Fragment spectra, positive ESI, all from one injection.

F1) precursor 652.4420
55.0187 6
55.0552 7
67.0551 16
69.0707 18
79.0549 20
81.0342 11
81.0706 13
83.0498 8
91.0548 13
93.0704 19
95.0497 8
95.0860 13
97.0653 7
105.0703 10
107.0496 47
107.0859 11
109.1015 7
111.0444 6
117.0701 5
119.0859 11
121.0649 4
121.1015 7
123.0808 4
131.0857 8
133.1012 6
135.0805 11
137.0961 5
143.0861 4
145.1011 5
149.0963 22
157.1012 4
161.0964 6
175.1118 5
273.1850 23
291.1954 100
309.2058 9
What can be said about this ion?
C36H62NO9+; most likely C36H58O9 as [M+NH4]+. No structure assigned. Energy setting: 27.5.
Assigned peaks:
  291.1954 C18H27O3+
  273.1850 C18H25O2+
  175.1118 C12H15O+
  161.0964 C11H13O+
  157.1012 C12H13+
  149.0963 C10H13O+
  145.1011 C11H13+
  137.0961 C9H13O+
  135.0805 C9H11O+
  133.1012 C10H13+
  131.0857 C10H11+
  123.0808 C8H11O+
  121.1015 C9H13+
  121.0649 C8H9O+
  119.0859 C9H11+
  117.0701 C9H9+
  111.0444 C6H7O2+
  109.1015 C8H13+
  107.0859 C8H11+
  107.0496 C7H7O+
  105.0703 C8H9+
  97.0653 C6H9O+
  95.0860 C7H11+
  95.0497 C6H7O+
  93.0704 C7H9+
  91.0548 C7H7+
  83.0498 C5H7O+
  81.0706 C6H9+
  81.0342 C5H5O+
  79.0549 C6H7+
  69.0707 C5H9+
  67.0551 C5H7+
  55.0552 C4H7+
  55.0187 C3H3O+

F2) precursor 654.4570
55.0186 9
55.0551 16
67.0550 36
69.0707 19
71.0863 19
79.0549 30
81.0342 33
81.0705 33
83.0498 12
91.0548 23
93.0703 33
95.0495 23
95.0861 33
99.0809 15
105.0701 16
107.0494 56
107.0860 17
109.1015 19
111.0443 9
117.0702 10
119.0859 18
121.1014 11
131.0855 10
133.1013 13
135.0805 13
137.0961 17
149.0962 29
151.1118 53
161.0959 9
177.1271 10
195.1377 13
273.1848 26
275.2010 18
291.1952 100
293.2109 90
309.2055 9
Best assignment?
C36H64NO9+; most likely C36H60O9 as [M+NH4]+. No structure assigned. Energy setting: 27.5.
Assigned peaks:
  293.2109 C18H29O3+
  291.1952 C18H27O3+
  275.2010 C18H27O2+
  273.1848 C18H25O2+
  195.1377 C12H19O2+
  177.1271 C12H17O+
  161.0959 C11H13O+
  151.1118 C10H15O+
  149.0962 C10H13O+
  137.0961 C9H13O+
  135.0805 C9H11O+
  133.1013 C10H13+
  131.0855 C10H11+
  121.1014 C9H13+
  119.0859 C9H11+
  117.0702 C9H9+
  111.0443 C6H7O2+
  109.1015 C8H13+
  107.0860 C8H11+
  107.0494 C7H7O+
  105.0701 C8H9+
  99.0809 C6H11O+
  95.0861 C7H11+
  95.0495 C6H7O+
  93.0703 C7H9+
  91.0548 C7H7+
  83.0498 C5H7O+
  81.0705 C6H9+
  81.0342 C5H5O+
  79.0549 C6H7+
  71.0863 C5H11+
  69.0707 C5H9+
  67.0550 C5H7+
  55.0551 C4H7+
  55.0186 C3H3O+

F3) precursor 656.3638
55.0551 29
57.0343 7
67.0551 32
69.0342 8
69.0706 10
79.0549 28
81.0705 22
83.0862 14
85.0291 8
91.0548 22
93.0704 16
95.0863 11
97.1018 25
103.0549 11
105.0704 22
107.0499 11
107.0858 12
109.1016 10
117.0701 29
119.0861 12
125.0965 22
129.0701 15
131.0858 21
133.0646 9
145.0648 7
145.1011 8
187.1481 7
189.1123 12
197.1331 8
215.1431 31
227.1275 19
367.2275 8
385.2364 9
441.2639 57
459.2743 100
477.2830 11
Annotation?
C33H54NO12+; most likely C33H50O12 as [M+NH4]+. No structure assigned. Energy setting: 27.5.
Assigned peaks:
  459.2743 C27H39O6+
  227.1275 C12H19O4+
  215.1431 C15H19O+
  197.1331 C15H17+
  189.1123 C9H17O4+
  187.1481 C14H19+
  145.1011 C11H13+
  145.0648 C10H9O+
  133.0646 C9H9O+
  131.0858 C10H11+
  129.0701 C10H9+
  125.0965 C8H13O+
  119.0861 C9H11+
  117.0701 C9H9+
  109.1016 C8H13+
  107.0858 C8H11+
  107.0499 C7H7O+
  105.0704 C8H9+
  103.0549 C8H7+
  97.1018 C7H13+
  95.0863 C7H11+
  93.0704 C7H9+
  91.0548 C7H7+
  85.0291 C4H5O2+
  83.0862 C6H11+
  81.0705 C6H9+
  79.0549 C6H7+
  69.0706 C5H9+
  69.0342 C4H5O+
  67.0551 C5H7+
  57.0343 C3H5O+
  55.0551 C4H7+

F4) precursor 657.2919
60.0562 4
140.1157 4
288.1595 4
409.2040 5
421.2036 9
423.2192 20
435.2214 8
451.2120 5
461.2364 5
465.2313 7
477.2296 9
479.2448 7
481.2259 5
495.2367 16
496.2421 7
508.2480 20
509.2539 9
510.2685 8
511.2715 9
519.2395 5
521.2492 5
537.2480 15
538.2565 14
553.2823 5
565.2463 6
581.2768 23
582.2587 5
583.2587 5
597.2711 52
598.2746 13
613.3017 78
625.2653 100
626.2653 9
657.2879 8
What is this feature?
C36H41N4O8+; most likely C36H40N4O8 as [M+H]+. No structure assigned. Energy setting: 27.5.

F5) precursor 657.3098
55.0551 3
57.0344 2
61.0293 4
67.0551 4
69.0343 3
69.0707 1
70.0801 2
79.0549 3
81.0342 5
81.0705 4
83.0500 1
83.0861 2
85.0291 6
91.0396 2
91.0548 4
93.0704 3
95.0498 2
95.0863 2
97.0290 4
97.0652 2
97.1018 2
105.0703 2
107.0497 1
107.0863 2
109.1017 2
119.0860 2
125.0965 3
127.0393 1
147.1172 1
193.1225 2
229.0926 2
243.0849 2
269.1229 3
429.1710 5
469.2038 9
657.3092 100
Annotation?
Small ions: 147.1172 C11H15+, 127.0393 C6H7O3+, 125.0965 C8H13O+, 119.0860 C9H11+, 109.1017 C8H13+, 107.0497 C7H7O+, 105.0703 C8H9+, 97.1018 C7H13+, 97.0652 C6H9O+, 97.0290 C5H5O2+, 95.0498 C6H7O+, 93.0704 C7H9+, 91.0548 C7H7+, 91.0396 C3H7O3+, 85.0291 C4H5O2+, 83.0861 C6H11+, 81.0705 C6H9+, 79.0549 C6H7+. Commonly read as 91.0548 (benzyl or tropylium), though other structures fit. Energy setting: 27.5.

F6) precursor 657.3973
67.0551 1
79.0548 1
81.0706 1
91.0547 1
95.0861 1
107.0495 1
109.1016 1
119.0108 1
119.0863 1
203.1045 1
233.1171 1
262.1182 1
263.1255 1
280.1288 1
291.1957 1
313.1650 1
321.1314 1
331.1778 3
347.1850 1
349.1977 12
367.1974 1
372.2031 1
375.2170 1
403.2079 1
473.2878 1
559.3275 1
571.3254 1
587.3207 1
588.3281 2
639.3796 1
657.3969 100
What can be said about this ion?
C36H58NaO9+; most likely C36H58O9 as [M+Na]+. No structure assigned. Energy setting: 27.5.

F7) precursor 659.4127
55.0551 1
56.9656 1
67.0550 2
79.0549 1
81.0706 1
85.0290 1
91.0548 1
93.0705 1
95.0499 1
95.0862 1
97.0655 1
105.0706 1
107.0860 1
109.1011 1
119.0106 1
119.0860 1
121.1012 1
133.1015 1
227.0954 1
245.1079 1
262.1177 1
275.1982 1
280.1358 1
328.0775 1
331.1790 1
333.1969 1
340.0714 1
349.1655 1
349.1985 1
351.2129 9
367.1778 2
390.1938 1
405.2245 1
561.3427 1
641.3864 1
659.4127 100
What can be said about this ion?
C36H60NaO9+; most likely C36H60O9 as [M+Na]+. No structure assigned. Energy setting: 27.5.

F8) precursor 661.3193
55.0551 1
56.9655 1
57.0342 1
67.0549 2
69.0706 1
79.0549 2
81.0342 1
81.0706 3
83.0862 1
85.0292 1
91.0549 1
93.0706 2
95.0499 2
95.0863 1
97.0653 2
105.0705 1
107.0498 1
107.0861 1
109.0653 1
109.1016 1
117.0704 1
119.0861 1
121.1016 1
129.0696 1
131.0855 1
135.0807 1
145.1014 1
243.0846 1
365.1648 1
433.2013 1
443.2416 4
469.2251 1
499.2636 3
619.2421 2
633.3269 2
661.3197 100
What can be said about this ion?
Tentative composition C33H50NaO12+. Energy setting: 27.5.
Assigned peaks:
  661.3197 precursor
  633.3269 C32H50NaO11+ loss of CO
  443.2416 C24H36NaO6+
  243.0846 C9H16NaO6+
  145.1014 C11H13+
  135.0807 C9H11O+
  131.0855 C10H11+
  129.0696 C10H9+
  121.1016 C9H13+
  119.0861 C9H11+
  117.0704 C9H9+
  109.1016 C8H13+
  109.0653 C7H9O+
  107.0861 C8H11+
  107.0498 C7H7O+
  105.0705 C8H9+
  97.0653 C6H9O+
  95.0863 C7H11+
  95.0499 C6H7O+
  93.0706 C7H9+
  91.0549 C7H7+
  85.0292 C4H5O2+
  83.0862 C6H11+
  81.0706 C6H9+
  81.0342 C5H5O+
  79.0549 C6H7+
  69.0706 C5H9+
  67.0549 C5H7+
  57.0342 C3H5O+
  55.0551 C4H7+

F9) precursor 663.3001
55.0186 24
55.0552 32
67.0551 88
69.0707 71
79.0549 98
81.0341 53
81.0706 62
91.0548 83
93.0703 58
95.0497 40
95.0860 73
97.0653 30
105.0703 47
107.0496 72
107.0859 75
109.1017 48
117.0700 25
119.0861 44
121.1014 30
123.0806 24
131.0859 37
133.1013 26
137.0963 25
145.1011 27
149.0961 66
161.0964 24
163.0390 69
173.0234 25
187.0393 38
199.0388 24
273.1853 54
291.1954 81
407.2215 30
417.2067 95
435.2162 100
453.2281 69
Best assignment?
Ion formula C34H47O13+; adduct and structure open. Energy setting: 27.5.
Assigned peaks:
  453.2281 C27H33O6+
  407.2215 C26H31O4+
  291.1954 C18H27O3+
  273.1853 C18H25O2+
  199.0388 C12H7O3+
  187.0393 C11H7O3+
  163.0390 C9H7O3+
  161.0964 C11H13O+
  149.0961 C10H13O+
  145.1011 C11H13+
  137.0963 C9H13O+
  133.1013 C10H13+
  131.0859 C10H11+
  123.0806 C8H11O+
  121.1014 C9H13+
  119.0861 C9H11+
  117.0700 C9H9+
  109.1017 C8H13+
  107.0859 C8H11+
  107.0496 C7H7O+
  105.0703 C8H9+
  97.0653 C6H9O+
  95.0860 C7H11+
  95.0497 C6H7O+
  93.0703 C7H9+
  91.0548 C7H7+
  81.0706 C6H9+
  81.0341 C5H5O+
  79.0549 C6H7+
  69.0707 C5H9+
  67.0551 C5H7+
  55.0552 C4H7+
  55.0186 C3H3O+

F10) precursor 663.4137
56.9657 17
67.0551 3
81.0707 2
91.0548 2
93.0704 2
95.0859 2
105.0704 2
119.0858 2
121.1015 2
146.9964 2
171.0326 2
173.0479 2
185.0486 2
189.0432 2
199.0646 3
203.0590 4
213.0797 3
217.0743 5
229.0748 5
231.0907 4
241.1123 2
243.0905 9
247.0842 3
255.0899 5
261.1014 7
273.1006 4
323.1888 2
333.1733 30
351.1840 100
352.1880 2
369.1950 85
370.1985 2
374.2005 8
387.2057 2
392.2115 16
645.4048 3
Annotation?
Formula candidates: C37H60ClN2O6+ (84% of fragment height). Energy setting: 27.5.

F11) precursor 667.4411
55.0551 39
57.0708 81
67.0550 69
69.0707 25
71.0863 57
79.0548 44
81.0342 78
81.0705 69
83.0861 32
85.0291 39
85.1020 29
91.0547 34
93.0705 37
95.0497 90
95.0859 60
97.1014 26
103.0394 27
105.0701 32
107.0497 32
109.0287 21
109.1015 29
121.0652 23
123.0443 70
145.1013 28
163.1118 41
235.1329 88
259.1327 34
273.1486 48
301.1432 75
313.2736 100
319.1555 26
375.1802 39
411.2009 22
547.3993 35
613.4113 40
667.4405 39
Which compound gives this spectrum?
Tentative composition C37H63O10+. Energy setting: 27.5.
Assigned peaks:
  667.4405 precursor
  613.4113 C37H57O7+ loss of 3 H2O
  547.3993 C33H55O6+
  319.1555 C18H23O5+
  313.2736 C19H37O3+
  301.1432 C18H21O4+
  273.1486 C17H21O3+
  259.1327 C16H19O3+
  235.1329 C14H19O3+
  163.1118 C11H15O+
  145.1013 C11H13+
  123.0443 C7H7O2+
  121.0652 C8H9O+
  109.1015 C8H13+
  109.0287 C6H5O2+
  107.0497 C7H7O+
  105.0701 C8H9+
  103.0394 C4H7O3+
  97.1014 C7H13+
  95.0859 C7H11+
  95.0497 C6H7O+
  93.0705 C7H9+
  91.0547 C7H7+
  85.1020 C6H13+
  85.0291 C4H5O2+
  83.0861 C6H11+
  81.0705 C6H9+
  81.0342 C5H5O+
  79.0548 C6H7+
  71.0863 C5H11+
  69.0707 C5H9+
  67.0550 C5H7+
  57.0708 C4H9+
  55.0551 C4H7+

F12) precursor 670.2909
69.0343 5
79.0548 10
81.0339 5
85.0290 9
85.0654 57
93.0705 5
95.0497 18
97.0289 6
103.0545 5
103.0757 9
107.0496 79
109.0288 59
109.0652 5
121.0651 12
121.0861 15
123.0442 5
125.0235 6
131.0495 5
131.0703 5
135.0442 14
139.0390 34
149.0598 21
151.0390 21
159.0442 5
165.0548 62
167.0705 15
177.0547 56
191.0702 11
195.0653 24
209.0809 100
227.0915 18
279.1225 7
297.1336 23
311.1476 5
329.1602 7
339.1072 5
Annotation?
Small ions: 151.0390 C8H7O3+, 139.0390 C7H7O3+, 125.0235 C6H5O3+, 123.0442 C7H7O2+, 121.0861 C5H13O3+, 121.0651 C8H9O+, 109.0652 C7H9O+, 109.0288 C6H5O2+, 107.0496 C7H7O+, 103.0757 C5H11O2+, 97.0289 C5H5O2+, 95.0497 C6H7O+, 93.0705 C7H9+, 85.0654 C5H9O+, 85.0290 C4H5O2+, 79.0548 C6H7+. Energy setting: 27.5.

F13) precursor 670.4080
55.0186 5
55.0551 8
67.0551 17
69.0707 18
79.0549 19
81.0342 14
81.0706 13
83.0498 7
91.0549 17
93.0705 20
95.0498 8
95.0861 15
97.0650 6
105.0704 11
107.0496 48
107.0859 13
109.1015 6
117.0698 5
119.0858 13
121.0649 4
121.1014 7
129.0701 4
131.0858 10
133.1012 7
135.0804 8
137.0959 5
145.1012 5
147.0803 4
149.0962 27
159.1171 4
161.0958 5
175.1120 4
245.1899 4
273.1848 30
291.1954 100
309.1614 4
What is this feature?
Formula candidates: C35H61NO9P+ (83% of fragment height). If right, neutral C35H60NO9P, [M+H]+. Under C35H61NO9P+: assigned ions: 309.1614 C17H26O3P+, 291.1954 C18H27O3+, 273.1848 C18H25O2+, 245.1899 C17H25O+, 175.1120 C12H15O+, 161.0958 C11H13O+, 159.1171 C12H15+, 149.0962 C10H13O+, 147.0803 C10H11O+, 145.1012 C11H13+, 137.0959 C9H13O+, 135.0804 C9H11O+, 133.1012 C10H13+, 131.0858 C10H11+, 129.0701 C10H9+, 121.1014 C9H13+, 121.0649 C8H9O+, 119.0858 C9H11+, 117.0698 C9H9+, 109.1015 C8H13+, 107.0859 C8H11+, 107.0496 C7H7O+, 105.0704 C8H9+, 97.0650 C6H9O+, 95.0861 C7H11+, 95.0498 C6H7O+, 93.0705 C7H9+, 91.0549 C7H7+, 83.0498 C5H7O+, 81.0706 C6H9+, 81.0342 C5H5O+, 79.0549 C6H7+, 69.0707 C5H9+, 67.0551 C5H7+, 55.0551 C4H7+, 55.0186 C3H3O+. Energy setting: 27.5.

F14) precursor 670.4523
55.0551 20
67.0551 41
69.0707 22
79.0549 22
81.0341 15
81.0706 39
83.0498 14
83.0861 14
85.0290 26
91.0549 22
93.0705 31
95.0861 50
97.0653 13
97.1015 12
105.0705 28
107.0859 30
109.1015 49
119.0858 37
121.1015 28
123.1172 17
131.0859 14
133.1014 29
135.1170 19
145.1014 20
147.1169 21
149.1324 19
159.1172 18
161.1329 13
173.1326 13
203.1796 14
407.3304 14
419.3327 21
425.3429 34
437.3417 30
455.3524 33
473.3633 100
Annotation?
Tentative composition C36H64NO10+. Energy setting: 27.5.
Assigned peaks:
  473.3633 C30H49O4+
  203.1796 C15H23+
  173.1326 C13H17+
  161.1329 C12H17+
  159.1172 C12H15+
  149.1324 C11H17+
  147.1169 C11H15+
  145.1014 C11H13+
  135.1170 C10H15+
  133.1014 C10H13+
  131.0859 C10H11+
  123.1172 C9H15+
  121.1015 C9H13+
  119.0858 C9H11+
  109.1015 C8H13+
  107.0859 C8H11+
  105.0705 C8H9+
  97.1015 C7H13+
  97.0653 C6H9O+
  95.0861 C7H11+
  93.0705 C7H9+
  91.0549 C7H7+
  85.0290 C4H5O2+
  83.0861 C6H11+
  83.0498 C5H7O+
  81.0706 C6H9+
  81.0341 C5H5O+
  79.0549 C6H7+
  69.0707 C5H9+
  67.0551 C5H7+
  55.0551 C4H7+

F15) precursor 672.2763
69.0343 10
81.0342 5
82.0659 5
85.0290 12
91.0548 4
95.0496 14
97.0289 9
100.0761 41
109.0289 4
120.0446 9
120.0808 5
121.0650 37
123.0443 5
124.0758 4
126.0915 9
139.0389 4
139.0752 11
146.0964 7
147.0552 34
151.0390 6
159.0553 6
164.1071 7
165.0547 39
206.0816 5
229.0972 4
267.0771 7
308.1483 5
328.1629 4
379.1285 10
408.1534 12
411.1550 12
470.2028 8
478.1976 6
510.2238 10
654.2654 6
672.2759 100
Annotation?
Mass differences fit C6H10O5 to 510.2238. Small ions: 164.1071 C10H14NO+, 159.0553 C9H7N2O+, 151.0390 C8H7O3+, 147.0552 C8H7N2O+, 146.0964 C10H12N+, 139.0389 C7H7O3+, 126.0915 C7H12NO+, 124.0758 C7H10NO+, 123.0443 C7H7O2+, 121.0650 C8H9O+, 120.0808 C8H10N+, 109.0289 C6H5O2+, 100.0761 C5H10NO+, 97.0289 C5H5O2+, 95.0496 C6H7O+, 91.0548 C7H7+, 85.0290 C4H5O2+. Formula candidates: C33H42N3O12+ (87% of fragment height). Energy setting: 27.5.

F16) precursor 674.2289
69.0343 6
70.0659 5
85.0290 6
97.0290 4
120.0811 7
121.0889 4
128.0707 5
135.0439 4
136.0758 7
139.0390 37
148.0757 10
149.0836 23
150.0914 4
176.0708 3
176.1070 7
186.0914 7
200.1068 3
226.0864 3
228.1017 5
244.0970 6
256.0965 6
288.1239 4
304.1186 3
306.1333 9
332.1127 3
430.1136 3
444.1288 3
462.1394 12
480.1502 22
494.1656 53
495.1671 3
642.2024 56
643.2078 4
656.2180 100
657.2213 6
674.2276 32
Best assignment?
Tentative composition C29H40NO17+. Energy setting: 27.5.
Assigned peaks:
  674.2276 precursor
  494.1656 C23H28NO11+
  480.1502 C22H26NO11+
  462.1394 C22H24NO10+
  256.0965 C15H14NO3+
  244.0970 C14H14NO3+
  228.1017 C14H14NO2+
  186.0914 C12H12NO+
  176.1070 C11H14NO+
  149.0836 C9H11NO+•
  148.0757 C9H10NO+
  139.0390 C7H7O3+
  136.0758 C8H10NO+
  135.0439 C8H7O2+
  128.0707 C6H10NO2+
  120.0811 C8H10N+
  97.0290 C5H5O2+
  85.0290 C4H5O2+
  70.0659 C4H8N+
  69.0343 C4H5O+

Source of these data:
Source given for the study: Hydrangea macrophylla
Instrument: Q Exactive
Study: Reference metabolome of Hydrangea macrophylla, several tissues, redundant spectra removed
